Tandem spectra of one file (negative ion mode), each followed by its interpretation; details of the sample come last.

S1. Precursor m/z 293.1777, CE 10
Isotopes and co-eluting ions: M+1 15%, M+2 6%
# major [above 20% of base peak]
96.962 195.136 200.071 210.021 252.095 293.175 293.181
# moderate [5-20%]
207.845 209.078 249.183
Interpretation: Ion formula probably C14H29O4S-. Some main peaks are unassigned, so the spectrum may be mixed. RT = 779 s

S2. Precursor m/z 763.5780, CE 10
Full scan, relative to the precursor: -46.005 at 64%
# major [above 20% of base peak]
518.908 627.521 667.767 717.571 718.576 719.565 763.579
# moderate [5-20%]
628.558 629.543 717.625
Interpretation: Ion formula probably C42H84O9P-. RT = 767 s

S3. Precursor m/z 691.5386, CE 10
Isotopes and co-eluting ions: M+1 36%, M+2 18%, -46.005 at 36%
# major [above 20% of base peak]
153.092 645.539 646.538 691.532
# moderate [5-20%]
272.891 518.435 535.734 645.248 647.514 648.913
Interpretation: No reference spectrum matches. No formula scored well. Losses from the precursor: CH2O2 to 645.539. RT = 777 s

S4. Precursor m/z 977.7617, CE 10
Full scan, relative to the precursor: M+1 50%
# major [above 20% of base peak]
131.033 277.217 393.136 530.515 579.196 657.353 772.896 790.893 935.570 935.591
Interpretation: Ion formula probably C57H106N2O8P-. A better scan would help confirm this. Some main peaks are unassigned, so the spectrum may be mixed. RT = 795 s

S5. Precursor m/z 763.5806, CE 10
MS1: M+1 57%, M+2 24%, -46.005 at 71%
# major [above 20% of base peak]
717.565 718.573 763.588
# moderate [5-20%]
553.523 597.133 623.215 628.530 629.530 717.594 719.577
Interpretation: Ion formula probably C42H84O9P-. A better scan would help confirm this. RT = 756 s

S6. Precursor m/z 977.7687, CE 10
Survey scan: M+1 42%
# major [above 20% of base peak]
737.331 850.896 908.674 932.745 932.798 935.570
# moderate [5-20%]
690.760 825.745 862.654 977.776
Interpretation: Ion formula probably C57H106N2O8P-. A better scan would help confirm this. RT = 799 s

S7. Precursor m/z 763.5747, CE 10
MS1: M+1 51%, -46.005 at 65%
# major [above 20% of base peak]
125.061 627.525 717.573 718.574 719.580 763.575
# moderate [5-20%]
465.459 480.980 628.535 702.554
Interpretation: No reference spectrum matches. No formula scored well. Losses from the precursor: CH2O2 to 717.573. RT = 761 s

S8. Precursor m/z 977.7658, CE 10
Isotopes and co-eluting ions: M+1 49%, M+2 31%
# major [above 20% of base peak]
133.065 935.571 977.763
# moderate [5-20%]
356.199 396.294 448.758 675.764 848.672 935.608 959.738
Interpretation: Ion formula probably C57H106N2O8P-. A better scan would help confirm this. RT = 796 s

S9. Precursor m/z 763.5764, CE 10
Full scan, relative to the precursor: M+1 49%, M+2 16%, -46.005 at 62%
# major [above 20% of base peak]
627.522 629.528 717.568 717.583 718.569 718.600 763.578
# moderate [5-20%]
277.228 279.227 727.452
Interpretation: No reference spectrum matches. No formula scored well. RT = 786 s

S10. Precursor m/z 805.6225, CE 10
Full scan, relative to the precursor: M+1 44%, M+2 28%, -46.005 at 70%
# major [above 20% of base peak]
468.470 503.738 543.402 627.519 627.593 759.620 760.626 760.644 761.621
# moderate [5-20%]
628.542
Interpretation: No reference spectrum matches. No formula scored well. Losses from the precursor: CH2O2 to 759.620. RT = 771 s

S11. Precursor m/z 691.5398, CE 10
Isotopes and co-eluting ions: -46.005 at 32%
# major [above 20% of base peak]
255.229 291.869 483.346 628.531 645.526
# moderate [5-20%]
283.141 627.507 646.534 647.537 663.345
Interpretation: Reads as inorganic or metal-containing ion. A better scan would help confirm this. RT = 768 s

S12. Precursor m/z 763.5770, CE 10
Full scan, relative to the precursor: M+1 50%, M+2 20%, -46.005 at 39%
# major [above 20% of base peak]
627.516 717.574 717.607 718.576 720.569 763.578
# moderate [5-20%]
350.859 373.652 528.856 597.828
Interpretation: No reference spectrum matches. No formula scored well. Losses from the precursor: CH2O2 to 717.574. RT = 775 s

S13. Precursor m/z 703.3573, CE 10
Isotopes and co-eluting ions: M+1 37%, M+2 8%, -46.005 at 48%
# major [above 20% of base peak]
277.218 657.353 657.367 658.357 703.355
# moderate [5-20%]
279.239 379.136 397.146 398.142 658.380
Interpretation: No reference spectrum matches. No formula scored well. Losses from the precursor: CH2O2 to 657.353. RT = 785 s

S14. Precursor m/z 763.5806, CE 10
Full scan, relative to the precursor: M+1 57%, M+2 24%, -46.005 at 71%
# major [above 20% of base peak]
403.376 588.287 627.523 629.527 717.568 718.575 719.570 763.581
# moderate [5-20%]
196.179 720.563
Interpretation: Ion formula probably C42H84O9P-. A better scan would help confirm this. RT = 755 s

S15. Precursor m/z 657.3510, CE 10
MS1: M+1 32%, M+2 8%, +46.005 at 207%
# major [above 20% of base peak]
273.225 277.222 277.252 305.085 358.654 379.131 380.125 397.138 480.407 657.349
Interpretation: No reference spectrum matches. No formula scored well. RT = 785 s

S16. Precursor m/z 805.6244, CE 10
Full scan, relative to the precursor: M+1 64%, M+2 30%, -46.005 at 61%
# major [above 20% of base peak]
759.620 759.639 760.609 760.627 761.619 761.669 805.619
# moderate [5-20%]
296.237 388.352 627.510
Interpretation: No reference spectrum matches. No formula scored well. Losses from the precursor: CH3NO to 760.609, CH2O2 to 759.620. RT = 791 s

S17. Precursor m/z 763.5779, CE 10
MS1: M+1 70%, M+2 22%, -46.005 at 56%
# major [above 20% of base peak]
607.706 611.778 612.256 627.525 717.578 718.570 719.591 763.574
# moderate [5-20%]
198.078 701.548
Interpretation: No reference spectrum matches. No formula scored well. Losses from the precursor: CO2 to 719.591, CH2O2 to 717.578. RT = 754 s

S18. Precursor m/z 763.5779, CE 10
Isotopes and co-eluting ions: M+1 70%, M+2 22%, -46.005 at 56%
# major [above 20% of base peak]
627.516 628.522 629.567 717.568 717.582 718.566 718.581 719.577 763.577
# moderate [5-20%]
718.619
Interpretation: Ion formula probably C42H84O9P-. A better scan would help confirm this. RT = 754 s

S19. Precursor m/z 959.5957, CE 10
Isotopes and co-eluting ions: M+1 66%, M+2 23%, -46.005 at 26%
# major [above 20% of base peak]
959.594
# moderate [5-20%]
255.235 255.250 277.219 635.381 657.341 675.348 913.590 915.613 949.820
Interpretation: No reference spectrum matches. No formula scored well. Losses from the precursor: CO2 to 915.613, CH2O2 to 913.590. RT = 776 s

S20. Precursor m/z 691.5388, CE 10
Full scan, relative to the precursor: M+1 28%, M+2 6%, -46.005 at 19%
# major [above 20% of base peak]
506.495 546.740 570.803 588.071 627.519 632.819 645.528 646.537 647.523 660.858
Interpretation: Reads as inorganic or metal-containing ion. A better scan would help confirm this. RT = 763 s

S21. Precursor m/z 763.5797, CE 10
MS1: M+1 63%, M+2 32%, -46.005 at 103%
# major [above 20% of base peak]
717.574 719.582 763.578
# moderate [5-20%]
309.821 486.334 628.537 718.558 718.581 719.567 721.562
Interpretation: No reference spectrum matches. No formula scored well. Losses from the precursor: CH3NO to 718.558, CH2O2 to 717.574. RT = 794 s

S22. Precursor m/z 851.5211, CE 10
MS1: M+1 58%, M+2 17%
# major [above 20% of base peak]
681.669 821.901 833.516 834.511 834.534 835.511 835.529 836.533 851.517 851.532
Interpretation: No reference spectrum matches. No formula scored well. Losses from the precursor: H2O to 833.516. RT = 767 s

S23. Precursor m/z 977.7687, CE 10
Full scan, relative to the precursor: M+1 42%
# major [above 20% of base peak]
141.165 [C10H21-] 151.141 231.101 [C14H15O3-] 277.213 [C13H29N2O4-] 277.226 574.982 593.479 935.583 975.431 977.771 [C57H106N2O8P- (precursor)]
Interpretation: Ion formula probably C57H106N2O8P-. A better scan would help confirm this. RT = 798 s

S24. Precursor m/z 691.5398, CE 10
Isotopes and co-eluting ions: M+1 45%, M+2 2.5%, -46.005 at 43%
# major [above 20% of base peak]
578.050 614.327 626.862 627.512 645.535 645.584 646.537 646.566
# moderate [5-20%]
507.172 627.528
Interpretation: Reads as inorganic or metal-containing ion. A better scan would help confirm this. RT = 775 s

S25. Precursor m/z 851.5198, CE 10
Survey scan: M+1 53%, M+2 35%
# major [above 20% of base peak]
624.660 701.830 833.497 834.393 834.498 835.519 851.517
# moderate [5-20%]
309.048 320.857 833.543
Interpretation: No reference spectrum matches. No formula scored well. Losses from the precursor: NH3 to 834.498. RT = 760 s

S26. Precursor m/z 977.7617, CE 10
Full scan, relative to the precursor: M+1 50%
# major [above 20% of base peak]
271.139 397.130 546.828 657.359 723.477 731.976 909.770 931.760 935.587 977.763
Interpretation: Ion formula probably C57H106N2O8P-. RT = 795 s

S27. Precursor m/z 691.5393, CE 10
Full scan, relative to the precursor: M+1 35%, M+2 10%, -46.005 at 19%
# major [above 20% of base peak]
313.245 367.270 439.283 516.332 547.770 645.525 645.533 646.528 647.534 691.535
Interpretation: Reads as inorganic or metal-containing ion. A better scan would help confirm this. RT = 756 s

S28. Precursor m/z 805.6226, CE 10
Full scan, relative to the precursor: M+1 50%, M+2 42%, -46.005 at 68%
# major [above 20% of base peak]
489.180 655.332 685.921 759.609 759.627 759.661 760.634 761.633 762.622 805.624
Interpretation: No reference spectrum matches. No formula scored well. Losses from the precursor: HNCO to 762.622, CO2 to 761.633. RT = 765 s

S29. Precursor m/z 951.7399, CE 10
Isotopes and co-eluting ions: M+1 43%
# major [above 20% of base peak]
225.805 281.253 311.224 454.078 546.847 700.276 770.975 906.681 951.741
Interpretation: Ion formula probably C63H99O6-. RT = 793 s

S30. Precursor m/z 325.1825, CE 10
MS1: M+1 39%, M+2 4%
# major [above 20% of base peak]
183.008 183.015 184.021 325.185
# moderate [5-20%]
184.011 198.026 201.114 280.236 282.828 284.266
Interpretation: Ion formula probably C18H29O3S-. RT = 756 s

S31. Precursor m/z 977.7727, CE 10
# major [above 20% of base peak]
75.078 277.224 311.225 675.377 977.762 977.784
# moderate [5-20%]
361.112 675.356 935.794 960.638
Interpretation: Ion formula probably C62H105O8-. RT = 793 s

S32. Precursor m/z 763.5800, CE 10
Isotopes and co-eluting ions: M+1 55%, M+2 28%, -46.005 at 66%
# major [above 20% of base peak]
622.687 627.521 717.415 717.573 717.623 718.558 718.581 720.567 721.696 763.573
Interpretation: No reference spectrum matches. No formula scored well. Losses from the precursor: CH3NO to 718.558. RT = 791 s

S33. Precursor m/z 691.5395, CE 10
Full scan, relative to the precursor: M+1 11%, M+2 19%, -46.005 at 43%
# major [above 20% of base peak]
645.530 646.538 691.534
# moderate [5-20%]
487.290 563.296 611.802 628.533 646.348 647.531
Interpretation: Reads as inorganic or metal-containing ion. A better scan would help confirm this. RT = 761 s

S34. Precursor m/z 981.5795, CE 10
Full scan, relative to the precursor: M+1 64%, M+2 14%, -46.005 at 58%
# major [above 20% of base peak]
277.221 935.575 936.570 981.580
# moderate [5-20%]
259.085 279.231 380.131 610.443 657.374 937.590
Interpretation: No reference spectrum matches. No formula scored well. Losses from the precursor: CO2 to 937.590, CH2O2 to 935.575. RT = 791 s

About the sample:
Mass spectrometer: Waters SYNAPT G2-S
